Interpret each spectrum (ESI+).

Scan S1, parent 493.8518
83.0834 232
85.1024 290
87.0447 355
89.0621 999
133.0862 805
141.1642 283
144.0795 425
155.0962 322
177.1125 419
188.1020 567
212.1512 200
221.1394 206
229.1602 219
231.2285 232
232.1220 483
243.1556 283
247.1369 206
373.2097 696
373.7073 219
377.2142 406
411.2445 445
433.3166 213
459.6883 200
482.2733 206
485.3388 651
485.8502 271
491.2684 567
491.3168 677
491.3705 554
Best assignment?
By mass alone: 141.1642 C10H21+, 133.0862 C6H13O3+. No confident formula. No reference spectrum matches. RT 453 s.

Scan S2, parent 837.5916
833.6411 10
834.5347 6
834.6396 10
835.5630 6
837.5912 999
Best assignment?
Ion formula probably C42H86NaO14+. This ion alone may not settle the call. RT 456 s.

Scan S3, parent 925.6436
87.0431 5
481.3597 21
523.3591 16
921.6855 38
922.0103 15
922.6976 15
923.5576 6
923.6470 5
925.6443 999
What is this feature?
Ion formula probably C46H94NaO16+. This ion alone may not settle the call. RT 454 s.

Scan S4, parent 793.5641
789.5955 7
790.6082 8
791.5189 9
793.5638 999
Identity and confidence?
The ion is C40H82NaO13+. This ion alone may not settle the call. RT 457 s.

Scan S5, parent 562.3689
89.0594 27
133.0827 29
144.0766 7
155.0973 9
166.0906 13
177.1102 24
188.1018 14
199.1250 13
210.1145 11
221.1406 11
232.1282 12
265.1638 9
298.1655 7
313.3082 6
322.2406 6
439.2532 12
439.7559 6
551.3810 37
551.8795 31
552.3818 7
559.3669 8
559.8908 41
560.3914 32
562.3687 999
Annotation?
By mass alone: 144.0766 C5H10N3O2+, 89.0594 C4H9O2+. No confident formula. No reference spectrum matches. RT 449 s.

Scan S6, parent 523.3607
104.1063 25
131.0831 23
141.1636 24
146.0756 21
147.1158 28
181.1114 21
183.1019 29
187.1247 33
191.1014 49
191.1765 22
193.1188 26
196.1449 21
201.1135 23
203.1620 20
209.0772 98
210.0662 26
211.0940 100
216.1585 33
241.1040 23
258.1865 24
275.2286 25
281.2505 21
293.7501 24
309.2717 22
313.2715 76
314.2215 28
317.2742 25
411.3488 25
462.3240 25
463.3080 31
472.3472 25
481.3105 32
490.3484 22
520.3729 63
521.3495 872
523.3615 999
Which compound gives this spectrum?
Ion formula probably C28H52NaO7+. A better scan would help confirm this. RT 453 s.

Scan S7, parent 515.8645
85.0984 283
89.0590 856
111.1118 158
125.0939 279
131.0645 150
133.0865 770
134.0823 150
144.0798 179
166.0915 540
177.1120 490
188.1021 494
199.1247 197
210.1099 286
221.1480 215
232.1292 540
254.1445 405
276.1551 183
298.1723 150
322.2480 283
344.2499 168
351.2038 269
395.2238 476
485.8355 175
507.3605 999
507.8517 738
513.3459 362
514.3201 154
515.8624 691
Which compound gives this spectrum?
By mass alone: 144.0798 C10H10N+, 89.0590 C4H9O2+. No confident formula. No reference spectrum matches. RT 452 s.

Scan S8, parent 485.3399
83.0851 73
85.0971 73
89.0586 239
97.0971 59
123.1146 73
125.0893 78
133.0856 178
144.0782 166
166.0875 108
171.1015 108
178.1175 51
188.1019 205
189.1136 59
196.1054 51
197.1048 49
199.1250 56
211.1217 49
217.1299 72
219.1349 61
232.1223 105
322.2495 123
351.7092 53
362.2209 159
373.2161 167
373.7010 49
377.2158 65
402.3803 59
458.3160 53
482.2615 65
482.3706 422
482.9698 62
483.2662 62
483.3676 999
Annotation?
By mass alone: 171.1015 C9H15O3+, 133.0856 C6H13O3+, 83.0851 C6H11+. No confident formula. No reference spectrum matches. RT 453 s.

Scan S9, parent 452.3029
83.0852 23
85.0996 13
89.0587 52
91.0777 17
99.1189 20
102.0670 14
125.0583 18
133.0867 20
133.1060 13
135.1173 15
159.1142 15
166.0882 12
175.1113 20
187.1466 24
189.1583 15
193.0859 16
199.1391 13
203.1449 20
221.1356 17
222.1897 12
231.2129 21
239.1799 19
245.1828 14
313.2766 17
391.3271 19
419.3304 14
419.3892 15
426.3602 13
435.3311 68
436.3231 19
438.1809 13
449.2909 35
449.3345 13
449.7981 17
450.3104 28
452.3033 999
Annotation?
By mass alone: 135.1173 C10H15+, 83.0852 C6H11+. No confident formula. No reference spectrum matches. RT 455 s.

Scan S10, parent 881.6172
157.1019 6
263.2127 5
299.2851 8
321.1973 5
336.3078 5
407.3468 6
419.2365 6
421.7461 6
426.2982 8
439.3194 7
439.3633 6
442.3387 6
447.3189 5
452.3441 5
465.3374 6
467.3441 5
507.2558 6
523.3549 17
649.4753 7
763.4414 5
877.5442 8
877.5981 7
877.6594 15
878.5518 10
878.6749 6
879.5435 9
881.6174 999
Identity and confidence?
Ion formula probably C44H90NaO15+. This ion alone may not settle the call. RT 456 s.

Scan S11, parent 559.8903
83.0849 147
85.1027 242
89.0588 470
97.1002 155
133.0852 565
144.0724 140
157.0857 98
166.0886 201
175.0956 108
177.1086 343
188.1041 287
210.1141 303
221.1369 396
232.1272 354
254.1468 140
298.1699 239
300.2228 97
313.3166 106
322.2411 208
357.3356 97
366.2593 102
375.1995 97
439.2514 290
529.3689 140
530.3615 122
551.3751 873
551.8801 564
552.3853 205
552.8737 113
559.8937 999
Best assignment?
By mass alone: 157.0857 C8H13O3+, 89.0588 C4H9O2+, 83.0849 C6H11+. No confident formula. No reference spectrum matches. RT 449 s.

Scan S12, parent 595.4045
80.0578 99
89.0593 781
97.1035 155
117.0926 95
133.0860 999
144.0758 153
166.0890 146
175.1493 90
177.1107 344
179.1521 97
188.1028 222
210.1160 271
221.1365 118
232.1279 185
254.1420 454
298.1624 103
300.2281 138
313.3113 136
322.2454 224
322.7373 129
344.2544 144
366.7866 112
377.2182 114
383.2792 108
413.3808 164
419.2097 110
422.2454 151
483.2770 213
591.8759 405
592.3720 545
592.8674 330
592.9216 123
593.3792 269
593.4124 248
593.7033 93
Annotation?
By mass alone: 144.0758 C5H10N3O2+, 133.0860 C6H13O3+, 89.0593 C4H9O2+. No confident formula. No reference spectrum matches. RT 447 s.

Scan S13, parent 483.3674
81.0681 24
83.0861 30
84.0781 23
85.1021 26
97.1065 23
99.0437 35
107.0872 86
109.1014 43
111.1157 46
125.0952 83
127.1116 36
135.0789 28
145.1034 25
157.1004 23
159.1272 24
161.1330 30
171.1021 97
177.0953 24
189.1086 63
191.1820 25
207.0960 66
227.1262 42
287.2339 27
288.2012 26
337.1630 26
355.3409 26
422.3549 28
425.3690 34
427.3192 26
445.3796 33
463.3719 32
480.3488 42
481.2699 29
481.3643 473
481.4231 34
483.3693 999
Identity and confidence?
Ion formula probably C28H51O6+. A better scan would help confirm this. RT 458 s.

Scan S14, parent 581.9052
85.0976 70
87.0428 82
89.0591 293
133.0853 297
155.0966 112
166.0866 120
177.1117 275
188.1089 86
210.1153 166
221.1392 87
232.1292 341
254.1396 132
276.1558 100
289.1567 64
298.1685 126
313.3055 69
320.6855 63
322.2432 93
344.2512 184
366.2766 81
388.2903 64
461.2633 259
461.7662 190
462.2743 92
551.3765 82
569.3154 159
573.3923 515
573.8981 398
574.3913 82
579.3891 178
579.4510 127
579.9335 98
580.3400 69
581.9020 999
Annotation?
By mass alone: 166.0866 C9H12NO2+, 89.0591 C4H9O2+. No confident formula. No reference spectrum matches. RT 448 s.

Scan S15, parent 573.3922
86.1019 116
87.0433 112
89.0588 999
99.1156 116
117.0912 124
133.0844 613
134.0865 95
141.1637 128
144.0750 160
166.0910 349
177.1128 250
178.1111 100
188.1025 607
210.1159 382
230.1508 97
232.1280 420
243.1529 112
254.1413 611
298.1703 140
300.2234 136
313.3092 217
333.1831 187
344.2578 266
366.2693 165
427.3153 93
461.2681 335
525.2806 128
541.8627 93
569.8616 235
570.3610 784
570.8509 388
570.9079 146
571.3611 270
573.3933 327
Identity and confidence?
By mass alone: 141.1637 C10H21+, 117.0912 C6H13O2+, 89.0588 C4H9O2+, 87.0433 C4H7O2+. No confident formula. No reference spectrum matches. RT 448 s.

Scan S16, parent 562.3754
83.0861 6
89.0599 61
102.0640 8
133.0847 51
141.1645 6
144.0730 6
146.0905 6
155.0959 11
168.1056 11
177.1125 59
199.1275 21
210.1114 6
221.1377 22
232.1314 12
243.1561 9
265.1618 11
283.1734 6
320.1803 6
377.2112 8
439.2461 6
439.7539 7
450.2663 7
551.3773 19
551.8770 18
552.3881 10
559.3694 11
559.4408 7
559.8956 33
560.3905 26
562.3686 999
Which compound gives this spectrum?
By mass alone: 89.0599 C4H9O2+, 83.0861 C6H11+. No confident formula. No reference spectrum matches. RT 448 s.
